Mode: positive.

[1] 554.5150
> 121.0577|73
> 123.1201|206
> 135.1222|82
> 137.1423|86
> 165.8356|89
> 181.0898|80
> 190.1591|87 C13H20N+
> 203.1219|72
> 252.2687|150 C17H34N+
> 256.2628|69 C16H34NO+
> 263.1243|76
> 264.2668|999 C18H34N+
> 264.3166|107
> 265.2715|338
> 266.2775|89
> 282.2785|183 C18H36NO+
> 283.2836|119
> 284.2961|76 C18H38NO+
> 452.9437|74
> 506.5144|93
> 519.5532|72
> 534.5717|70
> 550.6014|73
> 551.6340|156
> 552.5762|77
> 552.6179|123
> 552.6288|74
> 552.7164|74
Interpretation: Probably Cer 34:1;O3, C34H67NO4, as [M+H]+. RT = 710 s

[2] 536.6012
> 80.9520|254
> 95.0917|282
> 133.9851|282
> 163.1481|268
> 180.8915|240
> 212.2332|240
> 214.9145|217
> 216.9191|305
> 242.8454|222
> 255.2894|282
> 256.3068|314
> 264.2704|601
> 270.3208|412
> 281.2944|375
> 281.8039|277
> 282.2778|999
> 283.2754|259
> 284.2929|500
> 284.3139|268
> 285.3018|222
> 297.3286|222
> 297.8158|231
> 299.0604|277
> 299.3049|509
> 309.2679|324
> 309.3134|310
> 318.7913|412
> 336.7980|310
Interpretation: Fragments with one fitting formula: 163.1481 C12H19+. RT = 695 s

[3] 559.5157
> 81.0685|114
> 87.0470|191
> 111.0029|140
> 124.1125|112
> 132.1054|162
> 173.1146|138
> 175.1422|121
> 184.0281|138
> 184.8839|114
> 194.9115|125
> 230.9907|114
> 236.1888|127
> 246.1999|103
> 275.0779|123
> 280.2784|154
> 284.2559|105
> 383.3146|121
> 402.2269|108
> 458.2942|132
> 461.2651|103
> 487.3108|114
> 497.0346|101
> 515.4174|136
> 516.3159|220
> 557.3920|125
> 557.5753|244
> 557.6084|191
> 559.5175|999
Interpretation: Best ion formula, uncertain: C34H68N2NaO2+. This ion alone may not settle the call. RT = 691 s

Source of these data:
Organism listed for the study: Homo sapiens
Acquired on: maXis
Preparation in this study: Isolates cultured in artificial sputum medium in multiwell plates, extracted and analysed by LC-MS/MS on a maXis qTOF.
Run details: medium: artificial sputum medium; material: culture
Project: CF Strains ASM Media
Tags: Cystic Fibrosis, isolates, pathogen
